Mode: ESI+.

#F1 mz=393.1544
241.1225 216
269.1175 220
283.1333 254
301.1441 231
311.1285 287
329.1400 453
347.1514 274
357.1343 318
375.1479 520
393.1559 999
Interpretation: Losses from the precursor: 2 H2O to 357.1343. No formula scored well. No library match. Retention time: 319 s.

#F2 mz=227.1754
82.0653 141 C5H8N+
100.0941 164
100.1121 999 C6H14N+
141.1149 557
182.1541 337 C11H20NO+
199.1805 273 C11H23N2O+
209.1653 166 C12H21N2O+
210.1492 168 C12H20NO2+
213.1781 705
227.1756 183 precursor
Interpretation: Tentatively 1,8-diazacyclotetradecane-2,7-dione, O=C1CCCCC(=O)NCCCCCCN1 (C12H22N2O2, [M+H]+). Confidence 0.56. Retention time: 321 s.
Structure candidates for C12H22N2O2 [M+H]+, most likely first: 1,8-diazacyclotetradecane-2,7-dione, O=C1CCCCC(=O)NCCCCCCN1: 0.56 | none of these: 0.44

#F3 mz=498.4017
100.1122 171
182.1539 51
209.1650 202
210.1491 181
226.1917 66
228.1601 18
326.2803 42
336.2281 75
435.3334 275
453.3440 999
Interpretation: Losses from the precursor: C2H7N to 453.3440. Small ions: 100.1122 C6H14N+. No formula scored well. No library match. Retention time: 322 s.

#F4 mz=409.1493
255.1381 321 C17H19O2+
257.1174 315 C16H17O3+
299.1283 441 C18H19O4+
317.1394 372 C18H21O5+
327.1235 434 C19H19O5+
345.1342 622 C19H21O6+
363.1457 389
373.1290 444 C20H21O7+
391.1371 623
409.1474 999 precursor
Interpretation: Composition C20H25O9+; not identified further. Confidence 1.00. Retention time: 328 s.

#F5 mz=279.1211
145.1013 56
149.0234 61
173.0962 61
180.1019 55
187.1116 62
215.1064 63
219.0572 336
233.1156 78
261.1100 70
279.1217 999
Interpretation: Losses from the precursor: H2O to 261.1100, CH2O2 to 233.1156. Small ions: 145.1013 C11H13+. No formula scored well. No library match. Retention time: 330 s.

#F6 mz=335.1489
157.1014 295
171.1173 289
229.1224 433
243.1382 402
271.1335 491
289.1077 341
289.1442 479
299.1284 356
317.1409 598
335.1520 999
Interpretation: Losses from the precursor: 2 H2O to 299.1284, CH2O2 to 289.1442, C2H6O to 289.1077, CH2O2 + H2O to 271.1335. Small ions: 171.1173 C13H15+, 157.1014 C12H13+. No formula scored well. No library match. Retention time: 332 s.

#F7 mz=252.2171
117.0912 149 C6H13O2+
118.0944 74
131.1068 999 C7H15O2+
192.1025 78
206.1171 139
207.1593 528 C10H23O4+
234.0777 87
234.1126 204
234.1471 97
247.0489 189
Interpretation: Ion formula probably C12H30NO4+. Confidence 0.65. Retention time: 333 s.

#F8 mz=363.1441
200.1438 275
255.1381 217 C17H19O2+
301.1078 226 C17H17O5+
301.1441 342 C18H21O4+
304.1909 838
319.1555 226
329.1396 230
347.1126 247 C18H19O7+
347.1523 322
348.1811 999
Interpretation: Ion C19H23O7+, likely [M+H]+ of C19H22O7; structure open. Confidence 0.82. Retention time: 333 s.

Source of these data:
Mass spectrometer: Q Exactive
Run type: blank
Method: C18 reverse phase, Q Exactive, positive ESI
Study: Lab ETNP 2017 and 2018
